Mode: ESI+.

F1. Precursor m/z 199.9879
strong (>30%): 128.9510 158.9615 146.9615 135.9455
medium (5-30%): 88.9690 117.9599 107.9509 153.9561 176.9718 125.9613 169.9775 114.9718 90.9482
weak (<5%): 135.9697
Likely inorganic or metal-containing ion. Observed at 376 s.

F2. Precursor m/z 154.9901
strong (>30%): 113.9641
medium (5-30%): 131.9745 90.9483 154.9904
Likely inorganic or metal-containing ion. Observed at 387 s.

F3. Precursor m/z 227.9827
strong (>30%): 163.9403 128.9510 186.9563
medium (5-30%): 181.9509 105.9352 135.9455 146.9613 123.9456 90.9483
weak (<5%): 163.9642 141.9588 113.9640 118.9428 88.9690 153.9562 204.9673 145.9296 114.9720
Likely inorganic or metal-containing ion. Observed at 374 s.

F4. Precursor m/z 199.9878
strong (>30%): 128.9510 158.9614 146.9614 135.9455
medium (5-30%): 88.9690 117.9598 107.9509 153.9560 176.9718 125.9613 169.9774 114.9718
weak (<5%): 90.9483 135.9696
Likely inorganic or metal-containing ion. Observed at 381 s.

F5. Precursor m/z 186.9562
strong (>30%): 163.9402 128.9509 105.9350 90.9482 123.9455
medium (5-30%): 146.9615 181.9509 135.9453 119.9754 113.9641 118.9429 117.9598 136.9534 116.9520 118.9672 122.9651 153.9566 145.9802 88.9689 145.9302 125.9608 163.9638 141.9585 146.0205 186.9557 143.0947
Likely inorganic or metal-containing ion. Observed at 378 s.

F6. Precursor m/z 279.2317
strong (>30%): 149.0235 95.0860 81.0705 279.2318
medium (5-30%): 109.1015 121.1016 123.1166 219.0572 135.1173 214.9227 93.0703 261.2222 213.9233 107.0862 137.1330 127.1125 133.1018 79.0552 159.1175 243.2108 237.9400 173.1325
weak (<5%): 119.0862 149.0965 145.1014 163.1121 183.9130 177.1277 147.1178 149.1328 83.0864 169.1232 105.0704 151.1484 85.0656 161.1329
Composition C18H31O2+; not identified further. Observed at 365 s.
Fragment ions: 79.0552 C6H7+; 81.0705 C6H9+ (C12H22O2 lost); 93.0703 C7H9+ (C11H22O2 lost); 95.0860 C7H11+ (C11H20O2 lost); 107.0862 C8H11+ (C10H20O2 lost); 109.1015 C8H13+ (C10H18O2 lost); 119.0862 C9H11+ (C9H20O2 lost); 123.1166 C9H15+ (C9H16O2 lost); 127.1125 C8H15O+ (C10H16O lost); 133.1018 C10H13+ (C8H18O2 lost); 135.1173 C10H15+ (C8H16O2 lost); 137.1330 C10H17+ (C8H14O2 lost); 145.1014 C11H13+ (C7H18O2 lost); 149.0965 C10H13O+ (C8H18O lost); 163.1121 C11H15O+ (C7H16O lost); 177.1277 C12H17O+ (C6H14O lost); 243.2108 C18H27+ (2 H2O lost); 261.2222 C18H29O+ (H2O lost); 279.2318 precursor

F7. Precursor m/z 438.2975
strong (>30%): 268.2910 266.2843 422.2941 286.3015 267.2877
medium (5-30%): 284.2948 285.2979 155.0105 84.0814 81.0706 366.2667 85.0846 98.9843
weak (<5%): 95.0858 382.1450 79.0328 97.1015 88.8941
Composition C21H45NO6P+; not identified further. Observed at 368 s.

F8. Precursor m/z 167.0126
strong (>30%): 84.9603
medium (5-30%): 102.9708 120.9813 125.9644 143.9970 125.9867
Likely inorganic or metal-containing ion. Observed at 381 s.

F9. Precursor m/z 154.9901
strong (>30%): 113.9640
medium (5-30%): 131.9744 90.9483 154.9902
Likely inorganic or metal-containing ion. Observed at 382 s.

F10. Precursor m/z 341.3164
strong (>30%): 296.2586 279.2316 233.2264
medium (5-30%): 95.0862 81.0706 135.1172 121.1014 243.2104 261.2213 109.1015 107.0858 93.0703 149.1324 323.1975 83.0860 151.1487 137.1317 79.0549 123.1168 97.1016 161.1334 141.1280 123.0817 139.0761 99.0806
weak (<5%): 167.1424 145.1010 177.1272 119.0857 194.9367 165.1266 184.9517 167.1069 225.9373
Mass differences fit C2H7N to 296.2586. Small ions: 151.1487 C11H19+, 141.1280 C9H17O+, 139.0761 C8H11O2+, 135.1172 C10H15+, 123.1168 C9H15+, 109.1015 C8H13+, 107.0858 C8H11+, 99.0806 C6H11O+, 97.1016 C7H13+, 95.0862 C7H11+, 93.0703 C7H9+, 83.0860 C6H11+, 79.0549 C6H7+. Observed at 373 s.

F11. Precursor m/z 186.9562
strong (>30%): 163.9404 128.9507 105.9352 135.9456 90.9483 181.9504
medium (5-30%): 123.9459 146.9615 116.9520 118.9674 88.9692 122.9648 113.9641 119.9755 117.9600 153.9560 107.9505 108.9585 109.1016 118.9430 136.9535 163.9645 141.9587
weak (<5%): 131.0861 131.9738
Likely inorganic or metal-containing ion. Observed at 372 s.

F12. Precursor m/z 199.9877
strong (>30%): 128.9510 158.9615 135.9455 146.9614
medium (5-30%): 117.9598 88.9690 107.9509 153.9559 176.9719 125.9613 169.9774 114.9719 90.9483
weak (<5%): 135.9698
Likely inorganic or metal-containing ion. Observed at 387 s.

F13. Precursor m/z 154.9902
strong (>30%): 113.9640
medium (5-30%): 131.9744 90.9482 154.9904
Likely inorganic or metal-containing ion. Observed at 393 s.

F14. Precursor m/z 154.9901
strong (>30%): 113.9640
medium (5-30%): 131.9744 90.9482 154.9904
Likely inorganic or metal-containing ion. Observed at 371 s.

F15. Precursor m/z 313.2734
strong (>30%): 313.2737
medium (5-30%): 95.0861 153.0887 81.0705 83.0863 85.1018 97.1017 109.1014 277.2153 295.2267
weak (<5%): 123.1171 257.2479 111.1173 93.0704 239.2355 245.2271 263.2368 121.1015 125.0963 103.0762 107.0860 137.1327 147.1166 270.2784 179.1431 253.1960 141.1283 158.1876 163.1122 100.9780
A weak lead: MG 16:0, C19H38O4, [M+H-H2O]+. Observed at 389 s.
Fragment ions: 81.0705 C6H9+; 83.0863 C6H11+; 85.1018 C6H13+; 93.0704 C7H9+; 95.0861 C7H11+; 97.1017 C7H13+; 103.0762 C5H11O2+; 107.0860 C8H11+; 109.1014 C8H13+; 111.1173 C8H15+; 123.1171 C9H15+ (C10H22O3 lost); 125.0963 C8H13O+ (C11H24O2 lost); 137.1327 C10H17+ (C9H20O3 lost); 141.1283 C9H17O+ (C10H20O2 lost); 147.1166 C11H15+ (C8H22O3 lost); 163.1122 C11H15O+ (C8H22O2 lost); 245.2271 C18H29+ (CH8O3 lost); 257.2479 C16H33O2+ (C3H4O lost); 263.2368 C18H31O+ (CH6O2 lost); 313.2737 precursor

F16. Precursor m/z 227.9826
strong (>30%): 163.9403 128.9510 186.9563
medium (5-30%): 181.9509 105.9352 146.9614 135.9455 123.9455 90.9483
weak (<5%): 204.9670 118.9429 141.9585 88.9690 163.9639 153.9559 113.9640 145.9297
Likely inorganic or metal-containing ion. Observed at 364 s.

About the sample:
Source: Mus musculus
Acquired on: Q Exactive
Study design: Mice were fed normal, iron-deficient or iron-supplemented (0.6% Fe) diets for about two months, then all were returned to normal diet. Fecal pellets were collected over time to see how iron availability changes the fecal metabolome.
Diet phase: returned to normal diet
Method: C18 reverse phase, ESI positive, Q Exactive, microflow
Extract: methanol-water (4:1)
Health: healthy
Time: day 4
Treatment: iron-supplemented diet (0.6% Fe)
Material: feces
Title: 09182020 Mouse diet study microflow
